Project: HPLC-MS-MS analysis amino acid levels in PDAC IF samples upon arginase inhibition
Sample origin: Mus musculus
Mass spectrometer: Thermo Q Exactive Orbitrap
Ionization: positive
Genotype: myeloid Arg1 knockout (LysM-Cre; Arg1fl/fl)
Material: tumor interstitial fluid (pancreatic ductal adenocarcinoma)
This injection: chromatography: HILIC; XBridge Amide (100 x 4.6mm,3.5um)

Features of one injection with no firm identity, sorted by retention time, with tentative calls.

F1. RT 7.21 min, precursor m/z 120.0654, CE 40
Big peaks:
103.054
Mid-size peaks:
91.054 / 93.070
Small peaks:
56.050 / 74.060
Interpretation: Ion formula C4H10NO3+; adduct and structure open. The spectrum may be mixed.

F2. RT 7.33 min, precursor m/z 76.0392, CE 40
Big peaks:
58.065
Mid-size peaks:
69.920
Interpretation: Tentative composition C2H6NO2+. This scan alone may not settle the call. Much of the strong signal is not assigned to this ion.

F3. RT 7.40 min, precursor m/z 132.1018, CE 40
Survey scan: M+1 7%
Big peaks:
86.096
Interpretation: Likely formula C6H13NO2 ([M+H]+, ion C6H14NO2+). This scan alone may not settle the call. (p = 0.71).
Chance of each structure for C6H13NO2 [M+H]+: Isoleucine, CCC(C)C(N)C(=O)O 0.30; Leucine, CC(C)CC(N)C(=O)O 0.12; Norleucine, CCCCC(N)C(=O)O 0.03; something else 0.55

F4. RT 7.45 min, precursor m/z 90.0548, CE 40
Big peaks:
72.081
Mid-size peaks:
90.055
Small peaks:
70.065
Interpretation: Tentative composition C3H8NO2+. Much of the strong signal is not assigned to this ion.

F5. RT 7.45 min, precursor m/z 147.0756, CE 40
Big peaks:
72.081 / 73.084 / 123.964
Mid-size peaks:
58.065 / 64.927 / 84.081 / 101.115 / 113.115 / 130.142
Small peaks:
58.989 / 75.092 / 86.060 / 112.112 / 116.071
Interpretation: Assigned ions: 86.060 C4H8NO+, 72.081 C4H10N+, 58.065 C3H8N+. Ion formula C5H11N2O3+; adduct and structure open. Much of the strong signal is not assigned to this ion.

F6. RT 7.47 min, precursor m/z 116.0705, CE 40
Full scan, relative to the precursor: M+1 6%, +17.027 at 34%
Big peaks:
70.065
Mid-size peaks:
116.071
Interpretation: Likely formula C5H9NO2 ([M+H]+, ion C5H10NO2+). (p = 0.71).
Chance of each structure for C5H9NO2 [M+H]+: Proline, O=C(O)C1CCCN1 0.36; Allylglycine, C=CCC(N)C(=O)O 0.03; something else 0.61

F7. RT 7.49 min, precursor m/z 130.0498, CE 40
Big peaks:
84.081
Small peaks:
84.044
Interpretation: Ion formula C5H8NO3+; adduct and structure open. Much of the strong signal is not assigned to this ion. The spectrum may be mixed.

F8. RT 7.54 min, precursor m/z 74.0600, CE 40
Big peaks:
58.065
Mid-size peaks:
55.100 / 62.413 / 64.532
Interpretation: Ion formula C3H8NO+; adduct and structure open. Possibly formed in the source.

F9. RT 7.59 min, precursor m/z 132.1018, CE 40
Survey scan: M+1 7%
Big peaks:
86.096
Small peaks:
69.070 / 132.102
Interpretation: Assigned ions: 86.096 C5H12N+, 69.070 C5H9+. Likely formula C6H13NO2 ([M+H]+, ion C6H14NO2+). Likely class: Carboxylic acids and derivatives. (p = 0.78).
Chance of each structure for C6H13NO2 [M+H]+: Leucine, CC(C)CC(N)C(=O)O 0.36; Isoleucine, CCC(C)C(N)C(=O)O 0.07; Norleucine, CCCCC(N)C(=O)O 0.03; something else 0.54

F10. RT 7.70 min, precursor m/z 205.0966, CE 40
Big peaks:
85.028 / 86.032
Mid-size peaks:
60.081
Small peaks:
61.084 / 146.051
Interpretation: [M+H]+ of C11H12N2O2, probably Tryptophan, NC(Cc1c[nH]c2ccccc12)C(=O)O. This scan alone may not settle the call. (p = 0.82) The spectrum may be mixed.
Chance of each structure for C11H12N2O2 [M+H]+: Tryptophan, NC(Cc1c[nH]c2ccccc12)C(=O)O 0.82; something else 0.18

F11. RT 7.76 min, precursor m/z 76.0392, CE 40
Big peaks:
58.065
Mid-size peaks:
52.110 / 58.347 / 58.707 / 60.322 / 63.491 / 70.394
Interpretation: Tentative composition C2H6NO2+. This scan alone may not settle the call. Much of the strong signal is not assigned to this ion.

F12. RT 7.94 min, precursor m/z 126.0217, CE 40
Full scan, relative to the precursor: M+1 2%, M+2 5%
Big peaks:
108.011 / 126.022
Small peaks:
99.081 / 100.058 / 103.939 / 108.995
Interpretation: Fragments: 108.995 C2H5O3S+, 108.011 C2H6NO2S+. [M+H]+ of C2H7NO3S, probably Taurine, NCCS(=O)(=O)O. Likely class: Organic sulfonic acids and derivatives. (p = 0.72).
Chance of each structure for C2H7NO3S [M+H]+: Taurine, NCCS(=O)(=O)O 0.72; something else 0.28

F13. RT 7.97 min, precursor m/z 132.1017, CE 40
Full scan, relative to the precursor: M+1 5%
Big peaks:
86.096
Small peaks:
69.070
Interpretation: Fragment formulas: 86.096 C5H12N+, 69.070 C5H9+. Likely formula C6H13NO2 ([M+H]+, ion C6H14NO2+). Likely class: Carboxylic acids and derivatives. (p = 0.79).
Chance of each structure for C6H13NO2 [M+H]+: Leucine, CC(C)CC(N)C(=O)O 0.36; Isoleucine, CCC(C)C(N)C(=O)O 0.10; Norleucine, CCCCC(N)C(=O)O 0.04; something else 0.50

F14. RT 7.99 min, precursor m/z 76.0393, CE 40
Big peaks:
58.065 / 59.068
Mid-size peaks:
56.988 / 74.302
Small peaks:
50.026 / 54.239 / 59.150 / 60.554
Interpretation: Tentative composition C2H6NO2+. Much of the strong signal is not assigned to this ion.

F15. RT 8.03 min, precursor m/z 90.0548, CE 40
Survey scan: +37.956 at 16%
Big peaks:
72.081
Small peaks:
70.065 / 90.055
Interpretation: Ion formula C3H8NO2+; adduct and structure open. Much of the strong signal is not assigned to this ion.

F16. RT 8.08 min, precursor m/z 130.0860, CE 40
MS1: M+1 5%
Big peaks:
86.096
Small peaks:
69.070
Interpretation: Fragment formulas: 86.096 C5H12N+, 69.070 C5H9+. Ion formula C6H12NO2+; adduct and structure open. (p = 1.00)

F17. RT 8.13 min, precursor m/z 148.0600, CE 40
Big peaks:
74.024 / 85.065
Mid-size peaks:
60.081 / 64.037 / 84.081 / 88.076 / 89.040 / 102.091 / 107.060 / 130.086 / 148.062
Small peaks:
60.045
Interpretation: Likely formula C5H9NO4 ([M+H]+, ion C5H10NO4+). The spectrum may be mixed.

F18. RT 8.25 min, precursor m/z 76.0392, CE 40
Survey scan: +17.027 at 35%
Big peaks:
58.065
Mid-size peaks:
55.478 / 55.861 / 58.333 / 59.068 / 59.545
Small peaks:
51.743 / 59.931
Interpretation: Ion formula C2H6NO2+; adduct and structure open. Much of the strong signal is not assigned to this ion.

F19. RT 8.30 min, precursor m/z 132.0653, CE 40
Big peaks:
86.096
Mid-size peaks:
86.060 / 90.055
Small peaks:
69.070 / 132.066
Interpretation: Likely formula C5H9NO3 ([M+H]+, ion C5H10NO3+). Much of the strong signal is not assigned to this ion. The spectrum may be mixed.

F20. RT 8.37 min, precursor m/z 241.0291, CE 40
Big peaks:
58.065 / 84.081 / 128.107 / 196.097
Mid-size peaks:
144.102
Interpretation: Tentative composition C11H11Cl2N2+. The spectrum may be mixed.

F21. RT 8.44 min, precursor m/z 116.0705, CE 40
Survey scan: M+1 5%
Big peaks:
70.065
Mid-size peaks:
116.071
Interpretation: Ion formula C5H10NO2+; adduct and structure open. This scan alone may not settle the call. (p = 0.98)

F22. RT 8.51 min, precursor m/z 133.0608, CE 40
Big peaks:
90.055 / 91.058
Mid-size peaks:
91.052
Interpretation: Ion formula C4H9N2O3+; adduct and structure open.
